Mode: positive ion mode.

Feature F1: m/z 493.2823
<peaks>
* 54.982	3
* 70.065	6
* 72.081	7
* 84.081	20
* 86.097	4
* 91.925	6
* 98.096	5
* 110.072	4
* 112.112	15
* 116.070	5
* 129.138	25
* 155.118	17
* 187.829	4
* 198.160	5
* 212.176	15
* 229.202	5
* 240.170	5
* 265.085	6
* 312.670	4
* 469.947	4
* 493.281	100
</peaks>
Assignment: Tentatively O=C1C2c3cc(ccc3OC2c2ccc(O)cc2)C2CC(O)=NCCCN1CCCCNCCCN2 or a related isomer (C28H36N4O4, [M+H]+). RT = 1.4 min.
Ranked candidates for C28H36N4O4 [M+H]+: O=C1C2c3cc(ccc3OC2c2ccc(O)cc2)C2CC(O)=NCCCN1CCCCNCCCN2 (36%) | O=C1CC2NCCCNCCCCN(CCCN1)C(=O)C1c3c(cccc32)OC1c1ccc(O)cc1 (12%) | O=C1CC2NCCCNCCCCN(CCCN1)C(=O)C=Cc1ccc(O)c(c1)Oc1ccc2cc1 (9%) | O=C1CC2NCCCCNCCCN(CCCN1)C(=O)C1c3cc2ccc3OC1c1ccc(O)cc1 (6%) | something else (37%)
Annotated peaks: m/z 70.065 C4H8N+ | m/z 72.081 C4H10N+ | m/z 84.081 C5H10N+ | m/z 86.097 C5H12N+ | m/z 98.096 C6H12N+ | m/z 110.072 C5H8N3+ | m/z 112.112 C7H14N+ | m/z 116.070 C5H10NO2+ | m/z 129.138 C7H17N2+ | m/z 155.118 C8H15N2O+ | m/z 198.160 C10H20N3O+ | m/z 212.176 C11H22N3O+ | m/z 229.202 C11H25N4O+ | m/z 240.170 C12H22N3O2+ | m/z 265.085 C17H13O3+ | m/z 493.281 precursor

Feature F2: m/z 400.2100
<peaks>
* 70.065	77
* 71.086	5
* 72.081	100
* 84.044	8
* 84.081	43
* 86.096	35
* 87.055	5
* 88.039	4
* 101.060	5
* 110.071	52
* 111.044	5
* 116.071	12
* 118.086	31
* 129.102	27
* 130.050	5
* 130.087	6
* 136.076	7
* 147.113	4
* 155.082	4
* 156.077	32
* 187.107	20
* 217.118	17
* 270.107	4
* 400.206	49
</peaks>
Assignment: Best ion formula, uncertain: C18H30N3O7+. A better scan would help confirm this. RT = 1.5 min.
Annotated peaks: m/z 70.065 C4H8N+ | m/z 71.086 C5H11+ | m/z 72.081 C4H10N+ | m/z 84.044 C4H6NO+ | m/z 84.081 C5H10N+ | m/z 86.096 C5H12N+ | m/z 87.055 C3H7N2O+ | m/z 88.039 C3H6NO2+ | m/z 101.060 C5H9O2+ | m/z 110.071 C5H8N3+ | m/z 111.044 C6H7O2+ | m/z 116.071 C5H10NO2+ | m/z 118.086 C5H12NO2+ | m/z 129.102 C6H13N2O+ | m/z 130.050 C5H8NO3+ | m/z 130.087 C6H12NO2+ | m/z 136.076 C8H10NO+ | m/z 147.113 C6H15N2O2+ | m/z 155.082 C7H11N2O2+ | m/z 156.077 C6H10N3O2+ | m/z 187.107 C8H15N2O3+ | m/z 217.118 C9H17N2O4+ | m/z 270.107 C11H16N3O5+ | m/z 400.206 precursor

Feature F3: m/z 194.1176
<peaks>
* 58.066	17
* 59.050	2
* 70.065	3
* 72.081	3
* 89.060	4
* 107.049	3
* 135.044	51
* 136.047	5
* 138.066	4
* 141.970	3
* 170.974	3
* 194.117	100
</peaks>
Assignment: Ion C11H16NO2+, likely [M]+ of C11H16NO2; structure open. RT = 1.5 min.
Ranked candidates for C11H16NO2 [M]+: (4-carboxyphenyl)methyl-trimethylazanium, C[N+](C)(C)Cc1ccc(C(=O)O)cc1 (55%) | (3-carboxyphenyl)methyl-trimethylazanium, C[N+](C)(C)Cc1cccc(C(=O)O)c1 (6%) | something else (39%)
Annotated peaks: m/z 58.066 C3H8N+ | m/z 59.050 C3H7O+ | m/z 70.065 C4H8N+ | m/z 72.081 C4H10N+ | m/z 107.049 C7H7O+ | m/z 135.044 C8H7O2+ | m/z 194.117 precursor

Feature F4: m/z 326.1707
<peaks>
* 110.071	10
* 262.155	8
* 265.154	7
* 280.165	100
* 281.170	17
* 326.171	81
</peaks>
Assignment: Ion C15H24N3O5+, likely [M+H]+ of C15H23N3O5; structure open. Class: Carboxylic acids and derivatives. RT = 1.7 min.
Ranked candidates for C15H23N3O5 [M+H]+: O=C(O)CCCCCCCC(=O)NC(Cc1cnc[nH]1)C(=O)O (in silico) (20%) | something else (80%)
Annotated peaks: m/z 110.071 C5H8N3+ | m/z 262.155 C14H20N3O2+ | m/z 265.154 C14H21N2O3+ | m/z 280.165 C14H22N3O3+ | m/z 326.171 precursor

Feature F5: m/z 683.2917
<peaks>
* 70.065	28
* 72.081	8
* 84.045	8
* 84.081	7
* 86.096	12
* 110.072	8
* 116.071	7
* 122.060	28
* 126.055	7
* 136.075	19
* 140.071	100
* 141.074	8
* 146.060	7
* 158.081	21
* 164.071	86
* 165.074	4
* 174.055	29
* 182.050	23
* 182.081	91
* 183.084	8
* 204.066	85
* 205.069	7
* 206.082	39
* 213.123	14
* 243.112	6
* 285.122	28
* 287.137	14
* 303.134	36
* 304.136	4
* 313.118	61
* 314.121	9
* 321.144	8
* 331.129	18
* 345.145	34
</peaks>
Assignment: By mass alone: 158.081 C7H12NO3+, 122.060 C7H8NO+, 116.071 C5H10NO2+, 86.096 C5H12N+, 84.081 C5H10N+, 84.045 C4H6NO+, 72.081 C4H10N+, 70.065 C4H8N+. Possible markers: 70.065 (proline immonium). RT = 2.2 min

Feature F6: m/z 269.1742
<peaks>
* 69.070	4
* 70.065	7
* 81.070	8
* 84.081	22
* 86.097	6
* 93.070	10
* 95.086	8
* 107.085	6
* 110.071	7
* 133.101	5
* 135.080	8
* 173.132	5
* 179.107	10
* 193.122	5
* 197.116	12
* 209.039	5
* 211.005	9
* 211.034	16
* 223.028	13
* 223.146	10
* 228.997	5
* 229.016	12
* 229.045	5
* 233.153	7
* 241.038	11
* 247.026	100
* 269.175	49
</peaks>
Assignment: By mass alone: 110.071 C5H8N3+, 107.085 C8H11+, 95.086 C7H11+, 93.070 C7H9+, 86.097 C5H12N+, 84.081 C5H10N+, 81.070 C6H9+, 70.065 C4H8N+. Possible markers: 84.081 (lysine or pipecolate immonium). RT = 2.3 min

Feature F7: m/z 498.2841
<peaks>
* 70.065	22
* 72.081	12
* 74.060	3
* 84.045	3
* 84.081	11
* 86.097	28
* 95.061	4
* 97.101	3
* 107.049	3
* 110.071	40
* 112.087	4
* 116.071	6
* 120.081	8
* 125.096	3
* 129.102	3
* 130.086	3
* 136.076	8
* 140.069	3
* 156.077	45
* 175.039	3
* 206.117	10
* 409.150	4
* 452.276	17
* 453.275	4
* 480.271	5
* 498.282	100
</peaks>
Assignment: By mass alone: 136.076 C8H10NO+, 130.086 C6H12NO2+, 129.102 C6H13N2O+, 120.081 C8H10N+, 116.071 C5H10NO2+, 110.071 C5H8N3+, 97.101 C7H13+, 95.061 C5H7N2+, 86.097 C5H12N+, 84.081 C5H10N+, 84.045 C4H6NO+, 74.060 C3H8NO+, 72.081 C4H10N+, 70.065 C4H8N+. Possible markers: 136.076 (tyrosine immonium), 120.081 (phenylalanine immonium), 110.071 (histidine immonium). RT = 2.3 min

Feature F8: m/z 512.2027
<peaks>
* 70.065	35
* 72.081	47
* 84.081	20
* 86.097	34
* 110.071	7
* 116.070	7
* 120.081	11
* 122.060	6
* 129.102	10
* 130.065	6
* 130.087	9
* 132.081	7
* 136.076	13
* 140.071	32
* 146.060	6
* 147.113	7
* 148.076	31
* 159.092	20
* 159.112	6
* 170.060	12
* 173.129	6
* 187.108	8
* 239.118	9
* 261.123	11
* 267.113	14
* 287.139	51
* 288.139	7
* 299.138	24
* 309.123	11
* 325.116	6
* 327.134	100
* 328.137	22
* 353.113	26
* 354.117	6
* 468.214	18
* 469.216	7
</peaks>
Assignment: Best ion formula, uncertain: C26H30N3O8+. A better scan would help confirm this. RT = 2.4 min.
Annotated peaks: m/z 70.065 C4H8N+ | m/z 72.081 C4H10N+ | m/z 84.081 C5H10N+ | m/z 86.097 C5H12N+ | m/z 110.071 C5H8N3+ | m/z 116.070 C5H10NO2+ | m/z 120.081 C8H10N+ | m/z 122.060 C7H8NO+ | m/z 129.102 C6H13N2O+ | m/z 130.065 C9H8N+ | m/z 130.087 C6H12NO2+ | m/z 132.081 C9H10N+ | m/z 136.076 C8H10NO+ | m/z 140.071 C7H10NO2+ | m/z 146.060 C9H8NO+ | m/z 147.113 C6H15N2O2+ | m/z 148.076 C9H10NO+ | m/z 159.092 C10H11N2+ | m/z 170.060 C11H8NO+ | m/z 173.129 C8H17N2O2+ | m/z 187.108 C8H15N2O3+ | m/z 239.118 C15H15N2O+ | m/z 261.123 C14H17N2O3+ | m/z 267.113 C16H15N2O2+ | m/z 287.139 C16H19N2O3+ | m/z 299.138 C17H19N2O3+ | m/z 309.123 C18H17N2O3+ | m/z 327.134 C18H19N2O4+ | m/z 353.113 C19H17N2O5+ | m/z 468.214 C25H30N3O6+

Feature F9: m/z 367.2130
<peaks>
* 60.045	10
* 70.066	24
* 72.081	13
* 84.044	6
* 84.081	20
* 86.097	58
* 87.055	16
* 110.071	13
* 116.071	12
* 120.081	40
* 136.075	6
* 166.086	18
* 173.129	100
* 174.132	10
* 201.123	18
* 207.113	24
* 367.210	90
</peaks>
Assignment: Ranked ion formulas (unconfirmed): C21H27N4O2+ 0.90. The first would be C21H26N4O2 as [M+H]+. If C21H27N4O2+: main product ions: 207.113 C11H15N2O2+, 173.129 C8H17N2O2+, 166.086 C9H12NO2+, 136.075 C8H10NO+, 120.081 C8H10N+, 116.071 C5H10NO2+, 110.071 C5H8N3+, 87.055 C3H7N2O+, 86.097 C5H12N+, 84.081 C5H10N+, 84.044 C4H6NO+, 72.081 C4H10N+, 70.066 C4H8N+, 60.045 C2H6NO+. RT = 2.5 min

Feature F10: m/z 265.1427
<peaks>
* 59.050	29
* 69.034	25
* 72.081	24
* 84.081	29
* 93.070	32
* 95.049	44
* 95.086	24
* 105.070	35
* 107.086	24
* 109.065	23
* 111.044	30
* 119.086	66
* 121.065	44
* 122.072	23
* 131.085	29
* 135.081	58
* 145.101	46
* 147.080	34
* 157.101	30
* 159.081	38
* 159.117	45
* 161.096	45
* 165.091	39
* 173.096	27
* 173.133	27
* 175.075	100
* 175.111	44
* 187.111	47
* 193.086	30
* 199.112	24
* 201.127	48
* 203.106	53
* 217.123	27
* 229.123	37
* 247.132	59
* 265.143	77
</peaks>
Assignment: Losses from the precursor: H2O to 247.132, 2 H2O to 229.123, CH2O2 + H2O to 201.127, C6H10O4 to 119.086. By mass alone: 173.133 C13H17+, 159.117 C12H15+, 157.101 C12H13+, 145.101 C11H13+, 135.081 C9H11O+, 131.085 C10H11+, 119.086 C9H11+, 111.044 C6H7O2+, 109.065 C7H9O+, 107.086 C8H11+, 105.070 C8H9+, 95.086 C7H11+, 95.049 C6H7O+, 93.070 C7H9+, 84.081 C5H10N+, 72.081 C4H10N+, 69.034 C4H5O+, 59.050 C3H7O+. Possible markers: 84.081 (lysine or pipecolate immonium). RT = 2.6 min

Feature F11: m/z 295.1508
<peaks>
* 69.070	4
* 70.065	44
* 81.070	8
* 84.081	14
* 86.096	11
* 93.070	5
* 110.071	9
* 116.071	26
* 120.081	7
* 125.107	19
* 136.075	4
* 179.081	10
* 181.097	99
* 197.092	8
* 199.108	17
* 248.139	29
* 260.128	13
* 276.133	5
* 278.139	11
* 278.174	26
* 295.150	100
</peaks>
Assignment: Ranked ion formulas (unconfirmed): C12H19N6O3+ 0.62. The first would be C12H18N6O3 as [M+H]+. If C12H19N6O3+: fragments: 199.108 C9H15N2O3+, 197.092 C9H13N2O3+, 181.097 C9H13N2O2+, 179.081 C9H11N2O2+, 136.075 C8H10NO+, 125.107 C7H13N2+, 120.081 C8H10N+, 116.071 C5H10NO2+, 110.071 C5H8N3+, 93.070 C7H9+, 86.096 C5H12N+, 84.081 C5H10N+, 81.070 C6H9+, 70.065 C4H8N+, 69.070 C5H9+. RT = 2.7 min

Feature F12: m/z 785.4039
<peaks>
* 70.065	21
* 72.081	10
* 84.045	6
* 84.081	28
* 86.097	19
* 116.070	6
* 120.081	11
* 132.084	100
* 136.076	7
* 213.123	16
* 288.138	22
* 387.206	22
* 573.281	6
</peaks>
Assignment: Ion C38H57N8O8S+, likely [M+H]+ of C38H56N8O8S; structure open. RT = 2.8 min.
Ranked candidates for C38H56N8O8S [M+H]+: CSCCC(C(=O)NC(CCC(N)=O)C(=O)NC(C(=O)NC(Cc1c[nH]c2ccccc12)C(=O)N1CCCC1C(=O)N1CCCC1C(=O)O)C(C)C)N(C)C (in silico) (10%) | something else (90%)
Annotated peaks: m/z 70.065 C4H8N+ | m/z 72.081 C4H10N+ | m/z 84.045 C4H6NO+ | m/z 84.081 C5H10N+ | m/z 86.097 C5H12N+ | m/z 116.070 C5H10NO2+ | m/z 120.081 C8H10N+ | m/z 132.084 C6H14NS+ | m/z 136.076 C8H10NO+ | m/z 213.123 C10H17N2O3+

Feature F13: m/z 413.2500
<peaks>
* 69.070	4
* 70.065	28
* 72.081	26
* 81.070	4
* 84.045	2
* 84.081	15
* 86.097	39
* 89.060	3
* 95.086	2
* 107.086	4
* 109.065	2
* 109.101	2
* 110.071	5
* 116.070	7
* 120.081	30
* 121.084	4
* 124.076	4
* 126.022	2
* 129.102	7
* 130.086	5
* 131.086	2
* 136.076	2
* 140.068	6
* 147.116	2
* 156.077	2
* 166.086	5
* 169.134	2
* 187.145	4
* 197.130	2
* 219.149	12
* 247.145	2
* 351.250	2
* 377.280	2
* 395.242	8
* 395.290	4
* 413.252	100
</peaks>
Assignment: By mass alone: 147.116 C11H15+, 136.076 C8H10NO+, 131.086 C10H11+, 130.086 C6H12NO2+, 129.102 C6H13N2O+, 124.076 C7H10NO+, 120.081 C8H10N+, 116.070 C5H10NO2+, 110.071 C5H8N3+, 109.101 C8H13+, 109.065 C7H9O+, 107.086 C8H11+, 95.086 C7H11+, 89.060 C4H9O2+, 86.097 C5H12N+, 84.081 C5H10N+, 84.045 C4H6NO+, 81.070 C6H9+, 72.081 C4H10N+, 70.065 C4H8N+, 69.070 C5H9+. Possible markers: 120.081 (phenylalanine immonium), 86.097 (leucine or isoleucine immonium), 84.081 (lysine or pipecolate immonium). Ranked ion formulas (unconfirmed): C18H33N6O5+ 0.36. RT = 2.8 min

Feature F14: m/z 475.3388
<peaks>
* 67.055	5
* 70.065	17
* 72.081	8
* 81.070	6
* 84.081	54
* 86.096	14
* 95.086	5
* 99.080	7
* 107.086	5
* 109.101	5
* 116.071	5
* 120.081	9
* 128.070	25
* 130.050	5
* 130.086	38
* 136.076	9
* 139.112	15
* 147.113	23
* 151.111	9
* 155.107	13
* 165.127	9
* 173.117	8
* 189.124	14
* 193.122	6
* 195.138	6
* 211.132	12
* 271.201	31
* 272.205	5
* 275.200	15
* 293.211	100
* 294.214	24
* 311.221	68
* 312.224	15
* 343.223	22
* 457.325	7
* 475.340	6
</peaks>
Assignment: Best ion formula, uncertain: C24H47N2O7+. RT = 2.9 min.
Annotated peaks: m/z 67.055 C5H7+ | m/z 70.065 C4H8N+ | m/z 72.081 C4H10N+ | m/z 81.070 C6H9+ | m/z 84.081 C5H10N+ | m/z 86.096 C5H12N+ | m/z 95.086 C7H11+ | m/z 99.080 C6H11O+ | m/z 107.086 C8H11+ | m/z 109.101 C8H13+ | m/z 116.071 C5H10NO2+ | m/z 120.081 C8H10N+ | m/z 128.070 C6H10NO2+ | m/z 130.050 C5H8NO3+ | m/z 130.086 C6H12NO2+ | m/z 136.076 C8H10NO+ | m/z 139.112 C9H15O+ | m/z 147.113 C6H15N2O2+ | m/z 151.111 C10H15O+ | m/z 155.107 C9H15O2+ | m/z 165.127 C11H17O+ | m/z 173.117 C9H17O3+ | m/z 189.124 C8H17N2O3+ | m/z 193.122 C12H17O2+ | m/z 195.138 C12H19O2+ | m/z 211.132 C12H19O3+ | m/z 271.201 C14H27N2O3+ | m/z 311.221 C18H31O4+ | m/z 343.223 C17H31N2O5+ | m/z 475.340 precursor

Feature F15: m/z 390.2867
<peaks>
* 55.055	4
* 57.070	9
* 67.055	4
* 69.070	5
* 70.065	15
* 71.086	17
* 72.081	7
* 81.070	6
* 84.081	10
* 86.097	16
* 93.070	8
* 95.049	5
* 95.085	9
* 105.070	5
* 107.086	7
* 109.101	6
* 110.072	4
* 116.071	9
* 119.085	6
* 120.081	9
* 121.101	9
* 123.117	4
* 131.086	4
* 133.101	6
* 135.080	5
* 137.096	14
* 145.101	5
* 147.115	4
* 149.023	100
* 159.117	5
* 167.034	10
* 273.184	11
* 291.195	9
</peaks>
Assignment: Best ion formula, uncertain: C20H40NO6+. A better scan would help confirm this. RT = 2.9 min.
Annotated peaks: m/z 55.055 C4H7+ | m/z 57.070 C4H9+ | m/z 67.055 C5H7+ | m/z 69.070 C5H9+ | m/z 70.065 C4H8N+ | m/z 71.086 C5H11+ | m/z 72.081 C4H10N+ | m/z 81.070 C6H9+ | m/z 84.081 C5H10N+ | m/z 86.097 C5H12N+ | m/z 93.070 C7H9+ | m/z 95.049 C6H7O+ | m/z 95.085 C7H11+ | m/z 105.070 C8H9+ | m/z 107.086 C8H11+ | m/z 109.101 C8H13+ | m/z 116.071 C5H10NO2+ | m/z 119.085 C9H11+ | m/z 120.081 C8H10N+ | m/z 121.101 C9H13+ | m/z 123.117 C9H15+ | m/z 131.086 C10H11+ | m/z 133.101 C10H13+ | m/z 135.080 C9H11O+ | m/z 137.096 C9H13O+ | m/z 145.101 C11H13+ | m/z 149.023 C8H5O3+ | m/z 159.117 C12H15+ | m/z 167.034 C8H7O4+ | m/z 273.184 C18H25O2+ | m/z 291.195 C18H27O3+

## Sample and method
Sample origin: Mus musculus
Mass spectrometer: Q Exactive
Study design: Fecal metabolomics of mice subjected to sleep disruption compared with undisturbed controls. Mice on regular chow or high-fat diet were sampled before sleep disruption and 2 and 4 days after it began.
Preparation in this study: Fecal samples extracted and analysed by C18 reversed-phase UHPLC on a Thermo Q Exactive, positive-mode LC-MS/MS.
Latitude and longitude as deposited: 42.06 N, 87.67 W
Strain: C57BL/6N
Treatment: sleep disruption
Medium: regular chow diet
Time: day 4 of sleep disruption
Method: C18 RP UHPLC, Q Exactive, positive mode
Material: feces
Project: ONR MouseStudy
